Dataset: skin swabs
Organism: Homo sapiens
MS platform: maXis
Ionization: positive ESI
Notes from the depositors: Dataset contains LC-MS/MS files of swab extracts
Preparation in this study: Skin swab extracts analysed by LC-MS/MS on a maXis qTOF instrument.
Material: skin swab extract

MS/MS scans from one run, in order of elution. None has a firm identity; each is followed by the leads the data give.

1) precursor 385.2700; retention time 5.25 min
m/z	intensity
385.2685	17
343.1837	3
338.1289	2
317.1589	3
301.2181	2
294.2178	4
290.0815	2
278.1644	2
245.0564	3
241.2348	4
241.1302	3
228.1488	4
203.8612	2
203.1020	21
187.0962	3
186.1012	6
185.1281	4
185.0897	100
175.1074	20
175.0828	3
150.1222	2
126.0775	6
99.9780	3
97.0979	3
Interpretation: Candidate ion formulas, none certain: C20H37N2O5+ (score 0.16, explains 73%).

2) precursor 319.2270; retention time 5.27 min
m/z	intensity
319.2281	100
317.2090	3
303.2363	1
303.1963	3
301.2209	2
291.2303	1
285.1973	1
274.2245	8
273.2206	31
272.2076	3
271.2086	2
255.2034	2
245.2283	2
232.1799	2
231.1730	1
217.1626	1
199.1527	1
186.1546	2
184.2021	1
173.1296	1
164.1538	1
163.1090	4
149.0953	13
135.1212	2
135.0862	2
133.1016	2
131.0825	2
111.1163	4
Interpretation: Losses from the precursor: CH2O2 to 273.2206. Fragment formulas: 303.1963 C19H27O3+, 273.2206 C19H29O+, 149.0953 C10H13O+, 111.1163 C8H15+. Ion C20H31O3+, likely [M+H]+ of C20H30O3; structure open. Confidence 0.90.
Structure candidates for C20H30O3 [M+H]+, most likely first: Isosteviol, CC12CCC3C(CCC4C(C)(C(=O)O)CCCC34C)(CC1=O)C2 (0.17) | Steviol, C=C1CC23CCC4C(C)(C(=O)O)CCCC4(C)C2CCC1(O)C3 (0.04) | CC1(C=CO)CCC2C(=CCC3C(C)(C(=O)O)CCCC23C)C1 (0.04) | something else (0.75)

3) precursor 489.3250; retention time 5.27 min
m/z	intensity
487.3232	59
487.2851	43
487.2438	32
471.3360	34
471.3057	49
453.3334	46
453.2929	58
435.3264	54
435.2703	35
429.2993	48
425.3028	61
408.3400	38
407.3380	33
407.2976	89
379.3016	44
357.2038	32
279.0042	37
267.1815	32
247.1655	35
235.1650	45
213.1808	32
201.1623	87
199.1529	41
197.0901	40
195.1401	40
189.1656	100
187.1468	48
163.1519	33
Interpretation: Best ion formula, uncertain: C29H45O6+. This scan alone may not settle the call. Some main peaks are unassigned, so the spectrum may be mixed.

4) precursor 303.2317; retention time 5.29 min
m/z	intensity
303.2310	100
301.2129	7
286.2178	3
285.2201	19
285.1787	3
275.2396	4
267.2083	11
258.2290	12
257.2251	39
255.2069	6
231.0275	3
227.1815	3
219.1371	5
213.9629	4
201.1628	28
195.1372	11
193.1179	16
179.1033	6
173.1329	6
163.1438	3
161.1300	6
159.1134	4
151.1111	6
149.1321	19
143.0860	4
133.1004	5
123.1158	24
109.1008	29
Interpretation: Losses from the precursor: H2O to 285.2201, 2 H2O to 267.2083, CH2O2 to 257.2251. Ion C20H31O2+, likely [M+H]+ of C20H30O2; structure open. Likely class: Prenol lipids. Confidence 0.85.
Structure candidates for C20H30O2 [M+H]+, most likely first: (5xi,9xi,13alpha)-Pimara-7,15-dien-18-oic acid, C=CC1(C)CCC2C(=CCC3C(C)(C(=O)O)CCCC23C)C1 (0.30) | something else (0.70)

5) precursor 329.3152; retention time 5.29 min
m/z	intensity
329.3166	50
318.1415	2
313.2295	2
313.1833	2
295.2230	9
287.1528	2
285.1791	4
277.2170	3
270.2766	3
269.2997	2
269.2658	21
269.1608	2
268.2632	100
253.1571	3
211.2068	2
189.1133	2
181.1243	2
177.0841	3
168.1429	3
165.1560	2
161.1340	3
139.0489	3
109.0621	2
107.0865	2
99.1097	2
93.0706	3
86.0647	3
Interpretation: Ion C19H41N2O2+, likely [M+H]+ of C19H40N2O2; structure open. This scan alone may not settle the call. Confidence 0.90.
Structure candidates for C19H40N2O2 [M+H]+, most likely first: N,N-dimethyl-3-(tetradecanoylamino)propan-1-amine oxide, CCCCCCCCCCCCCC(=O)NCCC[N+](C)(C)[O-] (0.42) | something else (0.58)

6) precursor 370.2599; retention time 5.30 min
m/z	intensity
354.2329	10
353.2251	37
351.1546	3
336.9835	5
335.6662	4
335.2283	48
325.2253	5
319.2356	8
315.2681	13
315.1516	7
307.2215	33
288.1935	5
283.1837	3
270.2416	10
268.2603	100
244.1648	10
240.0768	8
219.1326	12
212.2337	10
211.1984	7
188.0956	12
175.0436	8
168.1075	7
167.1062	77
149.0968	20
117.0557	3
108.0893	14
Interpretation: Peaks explained: 268.2603 C17H34NO+, 167.1062 C10H15O2+, 149.0968 C10H13O+. Best ion formula, uncertain: C20H36NO5+. Confidence 0.82.

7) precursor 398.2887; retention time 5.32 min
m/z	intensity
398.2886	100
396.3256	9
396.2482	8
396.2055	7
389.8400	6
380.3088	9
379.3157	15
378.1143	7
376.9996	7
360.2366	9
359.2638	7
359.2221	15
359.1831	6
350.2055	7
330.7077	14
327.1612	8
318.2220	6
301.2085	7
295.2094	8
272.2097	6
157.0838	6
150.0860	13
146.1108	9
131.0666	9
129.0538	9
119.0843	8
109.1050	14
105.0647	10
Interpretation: Best ion formula, uncertain: C20H41NNaO5+. This ion alone may not settle the call.

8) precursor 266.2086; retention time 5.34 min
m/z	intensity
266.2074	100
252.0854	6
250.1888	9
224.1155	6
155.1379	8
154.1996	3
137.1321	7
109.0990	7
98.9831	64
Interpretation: The ion is C14H29NNaO2+. This ion alone may not settle the call.

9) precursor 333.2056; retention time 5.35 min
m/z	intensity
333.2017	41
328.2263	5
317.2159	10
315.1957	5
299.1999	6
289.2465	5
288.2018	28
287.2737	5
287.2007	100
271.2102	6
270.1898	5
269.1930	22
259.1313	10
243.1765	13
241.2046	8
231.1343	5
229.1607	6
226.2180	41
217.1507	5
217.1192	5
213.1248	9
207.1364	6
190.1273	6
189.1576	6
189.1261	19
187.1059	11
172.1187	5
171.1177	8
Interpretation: Losses from the precursor: CH2O2 to 287.2007. Ion C20H29O4+, likely [M+H]+ of C20H28O4; structure open. Confidence 0.80.
Structure candidates for C20H28O4 [M+H]+, most likely first: gibberellin A53 aldehyde, C=C1CC23CC1(O)CCC2C1(C)CCCC(C)(C(=O)O)C1C3C=O (0.05) | CC1(C(=O)O)CCCC2(C)C1CCC1(C)C3=C(CCC12)C(=O)OC3 (0.05) | something else (0.90)

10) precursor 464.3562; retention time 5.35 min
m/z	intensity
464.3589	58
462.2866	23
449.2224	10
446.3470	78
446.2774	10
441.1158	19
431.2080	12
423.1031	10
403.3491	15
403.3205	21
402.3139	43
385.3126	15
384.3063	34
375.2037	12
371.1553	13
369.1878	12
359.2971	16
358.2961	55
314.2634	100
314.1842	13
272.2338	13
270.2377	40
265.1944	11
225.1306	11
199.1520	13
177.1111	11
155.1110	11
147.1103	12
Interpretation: Losses from the precursor: H2O to 446.3470. The ion is C24H50NO7+. This scan alone may not settle the call.

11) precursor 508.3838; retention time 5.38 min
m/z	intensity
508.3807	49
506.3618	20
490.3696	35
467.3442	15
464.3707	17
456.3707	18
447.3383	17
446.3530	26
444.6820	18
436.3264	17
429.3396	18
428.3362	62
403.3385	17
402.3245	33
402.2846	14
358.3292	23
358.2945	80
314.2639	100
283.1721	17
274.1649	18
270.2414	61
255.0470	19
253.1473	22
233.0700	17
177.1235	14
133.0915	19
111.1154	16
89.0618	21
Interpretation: Losses from the precursor: H2O to 490.3696. Low-mass fragments fit 111.1154 C8H15+.

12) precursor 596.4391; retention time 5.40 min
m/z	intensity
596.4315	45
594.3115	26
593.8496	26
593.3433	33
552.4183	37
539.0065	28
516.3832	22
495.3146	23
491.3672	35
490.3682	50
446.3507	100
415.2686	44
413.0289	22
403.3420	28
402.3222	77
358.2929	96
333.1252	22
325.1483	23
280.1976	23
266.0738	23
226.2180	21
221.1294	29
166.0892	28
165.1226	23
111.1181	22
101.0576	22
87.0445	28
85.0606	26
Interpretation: Ion C30H62NO10+, likely [M+H]+ of C30H61NO10; structure open. This scan alone may not settle the call. Confidence 0.76.
Structure candidates for C30H61NO10 [M+H]+, most likely first: CCCCCCCCCCCC(=O)N(CCOCCOCCOCCO)CCOCCOCCOCCOCCO (in silico) (0.12) | CCCCCCCCCCCC(=O)NCCOCCOCCOCCOCCOCCOCCOCCOCCO (0.04) | something else (0.84)

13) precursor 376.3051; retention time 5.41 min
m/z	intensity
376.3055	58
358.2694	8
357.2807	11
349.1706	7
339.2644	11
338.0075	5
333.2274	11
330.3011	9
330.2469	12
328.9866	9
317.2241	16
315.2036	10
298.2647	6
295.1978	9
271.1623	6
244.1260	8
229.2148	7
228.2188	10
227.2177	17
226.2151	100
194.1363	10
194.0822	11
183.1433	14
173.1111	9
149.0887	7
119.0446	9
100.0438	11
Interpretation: Peaks explained: 330.3011 C19H40NO3+, 229.2148 C14H29O2+, 226.2151 C14H28NO+, 194.1363 C8H20NO4+. Best ion formula, uncertain: C20H42NO5+.

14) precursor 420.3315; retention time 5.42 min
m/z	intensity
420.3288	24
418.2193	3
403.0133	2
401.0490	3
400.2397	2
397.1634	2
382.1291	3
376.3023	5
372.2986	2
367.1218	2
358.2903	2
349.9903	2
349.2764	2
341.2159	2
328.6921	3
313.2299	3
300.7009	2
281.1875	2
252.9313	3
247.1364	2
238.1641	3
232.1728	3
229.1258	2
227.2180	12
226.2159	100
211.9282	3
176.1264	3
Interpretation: Ion C22H46NO6+, likely [M+H]+ of C22H45NO6; structure open. This scan alone may not settle the call. Confidence 0.91.
Structure candidates for C22H45NO6 [M+H]+, most likely first: CCCCCCCCCCCC(=O)N(CCOCCO)CCOCCOCCO (in silico) (0.15) | something else (0.85)

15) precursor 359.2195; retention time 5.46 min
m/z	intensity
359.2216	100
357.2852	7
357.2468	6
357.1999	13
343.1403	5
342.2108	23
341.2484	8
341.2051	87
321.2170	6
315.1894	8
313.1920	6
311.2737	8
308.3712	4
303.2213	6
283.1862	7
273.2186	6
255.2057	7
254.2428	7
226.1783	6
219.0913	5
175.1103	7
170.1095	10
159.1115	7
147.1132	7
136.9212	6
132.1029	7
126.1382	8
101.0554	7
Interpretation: Ion C20H32NaO4+, likely [M+Na]+ of C20H32O4; structure open. Confidence 0.81.

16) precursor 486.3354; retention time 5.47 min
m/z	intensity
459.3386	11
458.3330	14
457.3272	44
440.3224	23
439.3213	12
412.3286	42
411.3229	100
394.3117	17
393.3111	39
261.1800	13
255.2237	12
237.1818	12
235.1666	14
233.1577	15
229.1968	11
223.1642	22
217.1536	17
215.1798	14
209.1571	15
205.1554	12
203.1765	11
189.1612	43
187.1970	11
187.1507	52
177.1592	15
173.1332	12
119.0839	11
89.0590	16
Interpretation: Best ion formula, uncertain: C24H49NNaO7+. This ion alone may not settle the call.

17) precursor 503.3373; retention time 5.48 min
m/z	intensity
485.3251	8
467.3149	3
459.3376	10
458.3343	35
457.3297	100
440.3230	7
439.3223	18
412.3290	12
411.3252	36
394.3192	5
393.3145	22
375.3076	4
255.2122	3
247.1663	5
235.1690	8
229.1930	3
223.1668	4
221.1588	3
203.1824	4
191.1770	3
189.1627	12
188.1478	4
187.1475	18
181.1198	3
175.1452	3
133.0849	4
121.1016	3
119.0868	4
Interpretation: Losses from the precursor: CH2O2 to 457.3297, CH2O2 + H2O to 439.3223. Ion C30H47O6+, likely [M+H]+ of C30H46O6; structure open. Confidence 0.87.
Structure candidates for C30H46O6 [M+H]+, most likely first: CC1(C)CCC2(C(=O)O)CCC3(C)C(=CCC4C(C)(CC(=O)O)C(C(C)(C)C(=O)O)CCC43C)C2C1 (0.15) | Medicagenic acid, CC1(C)CCC2(C(=O)O)CCC3(C)C(=CCC4C5(C)CC(O)C(O)C(C)(C(=O)O)C5CCC43C)C2C1 (0.08) | C=C(C)C1CCC2(C(=O)O)CCC3(C)C(CCC4C(C)(CC(=O)O)C(C(C)(C)C(=O)O)CCC43C)C12 (0.04) | something else (0.73)

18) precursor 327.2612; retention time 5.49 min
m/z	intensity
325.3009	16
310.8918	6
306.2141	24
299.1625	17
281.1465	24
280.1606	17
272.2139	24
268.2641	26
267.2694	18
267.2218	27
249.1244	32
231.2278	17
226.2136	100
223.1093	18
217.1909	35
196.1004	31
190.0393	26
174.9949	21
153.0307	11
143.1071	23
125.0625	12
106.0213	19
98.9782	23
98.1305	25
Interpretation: Best ion formula, uncertain: C18H35N2O3+. This scan alone may not settle the call.

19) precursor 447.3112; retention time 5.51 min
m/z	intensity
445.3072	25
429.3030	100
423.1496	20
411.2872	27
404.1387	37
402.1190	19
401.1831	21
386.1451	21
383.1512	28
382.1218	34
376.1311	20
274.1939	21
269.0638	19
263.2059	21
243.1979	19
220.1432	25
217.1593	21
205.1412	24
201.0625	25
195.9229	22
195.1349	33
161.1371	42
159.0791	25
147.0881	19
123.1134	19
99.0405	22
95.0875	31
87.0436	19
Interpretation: Losses from the precursor: H2O to 429.3030, 2 H2O to 411.2872. Best ion formula, uncertain: C27H43O5+. Some main peaks are unassigned, so the spectrum may be mixed.
